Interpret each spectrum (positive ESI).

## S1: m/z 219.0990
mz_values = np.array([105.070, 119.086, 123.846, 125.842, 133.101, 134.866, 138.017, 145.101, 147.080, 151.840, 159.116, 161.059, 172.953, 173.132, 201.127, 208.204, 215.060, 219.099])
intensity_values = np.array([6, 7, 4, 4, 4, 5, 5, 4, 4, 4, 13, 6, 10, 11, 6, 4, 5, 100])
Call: The ion is C11H16NaO3+. This ion alone may not settle the call. Elutes at 174 s.

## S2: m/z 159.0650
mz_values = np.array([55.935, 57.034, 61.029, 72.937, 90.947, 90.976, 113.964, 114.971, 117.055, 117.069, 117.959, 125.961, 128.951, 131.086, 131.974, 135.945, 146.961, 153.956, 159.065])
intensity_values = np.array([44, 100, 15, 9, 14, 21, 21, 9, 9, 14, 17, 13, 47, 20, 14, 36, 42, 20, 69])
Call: Best ion formula, uncertain: C7H11O4+. May be an in-source fragment. Elutes at 175 s.

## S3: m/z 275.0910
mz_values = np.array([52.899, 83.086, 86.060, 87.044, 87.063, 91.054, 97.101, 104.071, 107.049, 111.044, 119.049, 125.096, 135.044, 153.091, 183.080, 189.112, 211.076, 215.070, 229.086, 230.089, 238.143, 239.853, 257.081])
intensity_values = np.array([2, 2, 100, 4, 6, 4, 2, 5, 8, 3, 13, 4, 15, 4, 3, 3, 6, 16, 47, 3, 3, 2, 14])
annotation = ["", "", "", "", "", "", "", "", "C7H7O+", "", "C8H7O+", "", "C8H7O2+", "", "", "", "C14H11O2+ (loss of CH2O2 + H2O)", "C13H11O3+ (loss of C2H4O2)", "C14H13O3+ (loss of CH2O2)", "", "", "", "C15H13O4+ (loss of H2O)"]
Call: C15H15O5+; most likely C15H14O5 as [M+H]+. No structure assigned. (p = 0.74). Elutes at 177 s.

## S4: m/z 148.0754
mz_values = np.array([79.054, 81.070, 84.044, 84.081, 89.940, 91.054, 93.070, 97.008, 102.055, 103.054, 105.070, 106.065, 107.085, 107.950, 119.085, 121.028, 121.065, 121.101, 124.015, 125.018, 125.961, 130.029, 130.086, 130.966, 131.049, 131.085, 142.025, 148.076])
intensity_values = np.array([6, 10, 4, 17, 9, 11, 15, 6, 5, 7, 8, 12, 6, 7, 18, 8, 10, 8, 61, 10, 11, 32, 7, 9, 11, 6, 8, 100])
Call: Best ion formula, uncertain: C9H10NO+. Elutes at 177 s.

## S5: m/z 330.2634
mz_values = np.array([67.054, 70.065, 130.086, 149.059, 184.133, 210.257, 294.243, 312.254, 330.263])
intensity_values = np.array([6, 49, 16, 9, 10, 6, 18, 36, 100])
annotation = ["C5H7+", "C4H8N+", "C6H12NO2+", "C9H9O2+", "C10H18NO2+", "", "C18H32NO2+ (loss of 2 H2O)", "", "C18H36NO4+ precursor"]
Call: C18H36NO4+; most likely C18H35NO4 as [M+H]+. No structure assigned. (p = 0.83). Elutes at 178 s.

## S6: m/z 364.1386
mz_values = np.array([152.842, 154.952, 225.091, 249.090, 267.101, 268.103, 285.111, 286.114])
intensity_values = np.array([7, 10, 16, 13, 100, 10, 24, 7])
annotation = ["", "", "C15H13O2+", "", "C17H15O3+ (loss of CH7NO4)", "", "C17H17O4+ (loss of CH5NO3)", ""]
Call: C18H22NO7+; most likely C18H18O7 as [M+NH4]+. No structure assigned. A better scan would help confirm this. (p = 0.88). Elutes at 180 s.
Ranked candidates for C18H18O7 [M+NH4]+: Inumakilactone B, C=CC1OC(=O)C=C2C3(C)C4OC4C(O)C4(C)C(=O)OC(C43)C3OC213 (0.10) | Icacenone, O=C1CC2C(CC3OC(=O)C4C3C23COC4(O)C(O)C3)c2occc21 (0.03) | O=C(O)CCCC1=C(CCCC(=O)O)C(=O)c2c(O)cccc2C1=O (0.03) | none of these (0.84)

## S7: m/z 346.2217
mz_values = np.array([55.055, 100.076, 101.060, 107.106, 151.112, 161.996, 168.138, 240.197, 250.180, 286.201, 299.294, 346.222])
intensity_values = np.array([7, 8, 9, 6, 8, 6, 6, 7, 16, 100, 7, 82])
annotation = ["C4H7+", "C5H10NO+", "C5H9O2+", "", "C10H15O+", "", "C10H18NO+", "", "C15H24NO2+ (loss of C2H8O4)", "C15H28NO4+ (loss of C2H4O2)", "", "C17H32NO6+ precursor"]
Call: C17H32NO6+; most likely C17H31NO6 as [M+H]+. No structure assigned. (p = 0.74). Elutes at 182 s.

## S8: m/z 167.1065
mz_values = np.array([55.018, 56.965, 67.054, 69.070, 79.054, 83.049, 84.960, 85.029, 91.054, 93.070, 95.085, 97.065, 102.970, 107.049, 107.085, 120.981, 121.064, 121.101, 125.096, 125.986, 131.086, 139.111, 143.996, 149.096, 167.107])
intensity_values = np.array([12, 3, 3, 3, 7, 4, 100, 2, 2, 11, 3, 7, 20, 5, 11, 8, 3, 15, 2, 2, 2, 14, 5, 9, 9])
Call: The ion is C10H15O2+. Much of the strong signal is not assigned to this ion. Elutes at 182 s.

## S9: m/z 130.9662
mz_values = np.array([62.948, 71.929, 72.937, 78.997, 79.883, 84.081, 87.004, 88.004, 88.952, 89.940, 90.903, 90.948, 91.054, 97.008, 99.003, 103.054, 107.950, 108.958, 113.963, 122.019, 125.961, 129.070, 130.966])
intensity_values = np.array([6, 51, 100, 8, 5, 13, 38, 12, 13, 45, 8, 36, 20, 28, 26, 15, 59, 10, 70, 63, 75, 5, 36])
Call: Reads as iron adduct ion (FeC2H5NO2+). (p = 0.97). Elutes at 183 s.

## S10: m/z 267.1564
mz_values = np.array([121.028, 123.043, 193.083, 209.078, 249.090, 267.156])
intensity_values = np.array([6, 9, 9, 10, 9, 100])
annotation = ["", "C7H7O2+", "C9H14NaO3+ (loss of C4H10O)", "C9H14NaO4+ (loss of C4H10)", "", "C13H24NaO4+ precursor"]
Call: Best ion formula, uncertain: C13H24NaO4+. (p = 0.68). Elutes at 184 s.
Ranked candidates for C13H24O4 [M+Na]+: Brassylic acid, O=C(O)CCCCCCCCCCCC(=O)O (0.36) | none of these (0.64)

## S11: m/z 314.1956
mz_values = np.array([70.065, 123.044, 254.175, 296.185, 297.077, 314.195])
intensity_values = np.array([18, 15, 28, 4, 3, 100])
annotation = ["C4H8N+", "C7H7O2+", "C14H24NO3+ (loss of C2H4O2)", "C16H26NO4+ (loss of H2O)", "", "C16H28NO5+ precursor"]
Call: C16H28NO5+; most likely C16H27NO5 as [M+H]+. No structure assigned. (p = 0.74). Elutes at 185 s.

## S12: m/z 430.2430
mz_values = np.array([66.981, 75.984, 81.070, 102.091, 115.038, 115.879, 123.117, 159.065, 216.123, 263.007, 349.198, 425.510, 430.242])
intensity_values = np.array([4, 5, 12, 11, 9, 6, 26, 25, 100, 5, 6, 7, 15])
annotation = ["", "", "C6H9+", "C5H12NO+", "C5H7O3+", "", "C9H15+", "C7H11O4+", "C10H18NO4+", "", "", "", "C21H36NO8+ precursor"]
Call: Likely COC(=O)CCC(=O)OCCN1C(C)(C)CC(OC(=O)CCC(=O)OC)CC1(C)C (C21H35NO8, [M+H]+). (p = 0.75). Elutes at 186 s.
Ranked candidates for C21H35NO8 [M+H]+: COC(=O)CCC(=O)OCCN1C(C)(C)CC(OC(=O)CCC(=O)OC)CC1(C)C (0.75) | none of these (0.25)

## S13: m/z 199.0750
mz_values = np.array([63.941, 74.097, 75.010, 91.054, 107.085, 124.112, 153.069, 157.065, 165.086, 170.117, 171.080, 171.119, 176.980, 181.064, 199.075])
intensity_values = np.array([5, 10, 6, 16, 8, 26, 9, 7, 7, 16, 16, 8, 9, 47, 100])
annotation = ["", "", "", "C7H7+", "", "", "C12H9+ (loss of CH2O2)", "C11H9O+ (loss of C2H2O)", "", "", "C12H11O+ (loss of CO)", "", "", "C13H9O+ (loss of H2O)", "C13H11O2+ precursor"]
Call: C13H11O2+; most likely C13H10O2 as [M+H]+. No structure assigned. (p = 0.74). Elutes at 187 s.

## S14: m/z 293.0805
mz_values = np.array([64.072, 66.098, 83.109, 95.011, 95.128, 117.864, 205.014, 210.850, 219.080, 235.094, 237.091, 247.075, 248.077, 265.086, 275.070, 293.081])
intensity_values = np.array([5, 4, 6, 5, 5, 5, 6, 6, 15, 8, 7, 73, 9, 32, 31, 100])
annotation = ["", "", "", "", "", "", "", "", "C16H11O+ (loss of C2H2O3)", "", "C16H13O2+ (loss of C2O2)", "C17H11O2+ (loss of CH2O2)", "", "C17H13O3+ (loss of CO)", "C18H11O3+ (loss of H2O)", "C18H13O4+ precursor"]
Call: C18H13O4+; most likely C18H12O4 as [M+H]+. No structure assigned. (p = 0.87). Elutes at 187 s.
Ranked candidates for C18H12O4 [M+H]+: Polyporic acid, O=C1C(O)=C(c2ccccc2)C(=O)C(O)=C1c1ccccc1 (0.46) | Tanshinol A, Cc1coc2c1C(=O)C(=O)c1c-2ccc2c(CO)cccc12 (0.16) | 2,3-dihydroxy-2,3-dihydrochrysene-1,4-dione, O=C1c2ccc3c(ccc4ccccc43)c2C(=O)C(O)C1O (0.05) | none of these (0.33)

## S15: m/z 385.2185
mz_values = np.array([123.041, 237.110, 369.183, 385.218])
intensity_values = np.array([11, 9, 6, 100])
annotation = ["C5H8NaO2+", "C11H18NaO4+", "", "C18H34NaO7+ precursor"]
Call: Best ion formula, uncertain: C18H34NaO7+. This ion alone may not settle the call. (p = 0.55). Elutes at 188 s.

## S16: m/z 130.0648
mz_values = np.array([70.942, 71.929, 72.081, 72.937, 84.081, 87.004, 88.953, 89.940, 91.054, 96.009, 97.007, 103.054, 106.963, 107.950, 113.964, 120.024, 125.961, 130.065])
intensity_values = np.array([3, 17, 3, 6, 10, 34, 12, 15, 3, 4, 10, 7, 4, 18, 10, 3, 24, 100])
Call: Best ion formula, uncertain: C9H8N+. Much of the strong signal is not assigned to this ion. Elutes at 188 s.

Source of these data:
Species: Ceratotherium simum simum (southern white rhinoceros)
Mass spectrometer: Q Exactive
Run details: extract: methanol-water (1:1); material: feces; setting: zoo; latitude and longitude as deposited: 32.88 N, 117.23 W; health: healthy; method: C18 reverse phase, positive ESI, Q Exactive; sex: female
Title: SD Zoo - Rhino fecal samples 2019
